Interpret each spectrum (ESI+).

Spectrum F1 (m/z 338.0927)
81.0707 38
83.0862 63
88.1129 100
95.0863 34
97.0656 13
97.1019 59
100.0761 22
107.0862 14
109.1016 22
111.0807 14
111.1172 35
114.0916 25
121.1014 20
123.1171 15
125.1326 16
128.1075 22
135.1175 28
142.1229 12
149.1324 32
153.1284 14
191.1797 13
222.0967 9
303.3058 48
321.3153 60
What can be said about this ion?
By mass alone: 153.1284 C10H17O+, 142.1229 C8H16NO+, 135.1175 C10H15+, 128.1075 C7H14NO+, 125.1326 C9H17+, 123.1171 C9H15+, 121.1014 C9H13+, 114.0916 C6H12NO+, 111.1172 C8H15+, 111.0807 C7H11O+, 109.1016 C8H13+, 107.0862 C8H11+, 100.0761 C5H10NO+, 97.1019 C7H13+, 97.0656 C6H9O+, 95.0863 C7H11+, 88.1129 C5H14N+, 83.0862 C6H11+, 81.0707 C6H9+. No confident formula. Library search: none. The spectrum may be mixed. tR 19.7 min. Energy setting: 25.

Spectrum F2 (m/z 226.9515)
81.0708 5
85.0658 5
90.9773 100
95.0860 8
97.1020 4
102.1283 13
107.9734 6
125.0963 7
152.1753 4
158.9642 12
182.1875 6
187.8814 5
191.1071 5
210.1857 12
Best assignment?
Probably not a sample metabolite as such: salt cluster ion, C3HO4F3Na3+. Confidence 0.97. tR 19.7 min. Energy setting: 25.

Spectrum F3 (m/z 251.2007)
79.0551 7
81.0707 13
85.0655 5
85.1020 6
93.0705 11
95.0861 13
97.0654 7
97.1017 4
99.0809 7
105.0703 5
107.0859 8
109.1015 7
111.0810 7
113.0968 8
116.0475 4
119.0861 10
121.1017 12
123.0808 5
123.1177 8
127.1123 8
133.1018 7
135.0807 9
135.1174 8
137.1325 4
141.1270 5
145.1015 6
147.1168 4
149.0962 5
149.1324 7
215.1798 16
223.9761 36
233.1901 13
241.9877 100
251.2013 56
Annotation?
Composition C16H27O2+; not identified further. tR 19.7 min. Energy setting: 25.

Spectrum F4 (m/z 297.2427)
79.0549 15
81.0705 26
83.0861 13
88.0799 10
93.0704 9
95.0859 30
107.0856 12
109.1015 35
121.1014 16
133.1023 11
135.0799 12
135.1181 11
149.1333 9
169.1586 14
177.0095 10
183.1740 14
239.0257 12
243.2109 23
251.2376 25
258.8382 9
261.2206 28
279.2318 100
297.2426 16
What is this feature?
Composition C18H33O3+; not identified further. Confidence 1.00. tR 19.7 min. Energy setting: 25.
Assigned peaks: 297.2426: C18H33O3+ precursor | 251.2376: C17H31O+ loss of CH2O2 | 169.1586: C11H21O+ | 149.1333: C11H17+ | 135.1181: C10H15+ | 133.1023: C10H13+ | 121.1014: C9H13+ | 109.1015: C8H13+ | 107.0856: C8H11+ | 95.0859: C7H11+ | 93.0704: C7H9+ | 83.0861: C6H11+ | 81.0705: C6H9+ | 79.0549: C6H7+

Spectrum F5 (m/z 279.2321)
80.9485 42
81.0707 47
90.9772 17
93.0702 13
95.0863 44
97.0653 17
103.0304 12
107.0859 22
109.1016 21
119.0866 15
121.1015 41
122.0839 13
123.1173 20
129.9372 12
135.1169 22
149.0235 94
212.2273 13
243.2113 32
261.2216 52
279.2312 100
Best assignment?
Neutral losses: H2O to 261.2216, 2 H2O to 243.2113. By mass alone: 123.1173 C9H15+, 121.1015 C9H13+, 119.0866 C9H11+, 109.1016 C8H13+, 107.0859 C8H11+, 97.0653 C6H9O+, 95.0863 C7H11+, 93.0702 C7H9+, 81.0707 C6H9+. No confident formula. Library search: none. tR 19.7 min. Energy setting: 25.

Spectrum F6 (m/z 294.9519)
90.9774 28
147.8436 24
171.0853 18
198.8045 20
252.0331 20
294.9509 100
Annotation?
Reads as inorganic or metal-containing ion. Confidence 0.65. tR 19.7 min. Energy setting: 25.

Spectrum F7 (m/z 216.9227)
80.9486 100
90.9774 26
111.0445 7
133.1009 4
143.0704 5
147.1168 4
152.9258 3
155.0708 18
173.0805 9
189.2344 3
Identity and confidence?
Probably not a sample metabolite as such: salt cluster ion, C2H2O4ClNa4+. Confidence 0.97. tR 19.7 min. Energy setting: 25.

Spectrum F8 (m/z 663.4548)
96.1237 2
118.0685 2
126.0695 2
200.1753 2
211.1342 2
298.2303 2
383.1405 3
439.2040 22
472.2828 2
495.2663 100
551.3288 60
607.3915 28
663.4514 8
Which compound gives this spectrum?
Likely Tris(2,4-di-tert-butylphenyl)phosphate, CC(C)(C)c1ccc(OP(=O)(Oc2ccc(C(C)(C)C)cc2C(C)(C)C)Oc2ccc(C(C)(C)C)cc2C(C)(C)C)c(C(C)(C)C)c1 (C42H63O4P, [M+H]+). tR 19.7 min. Energy setting: 25.

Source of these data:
Source: Homo sapiens
Instrument: Thermo Q Exactive Orbitrap
Material: renal cancer cells
Medium: DMEM with 10% fetal bovine serum
Genotype: STBD1 knockdown (shSTBD1)
Extract: methanol-chloroform lipid extraction
Strain: RCC4
Method: positive ion mode
Title: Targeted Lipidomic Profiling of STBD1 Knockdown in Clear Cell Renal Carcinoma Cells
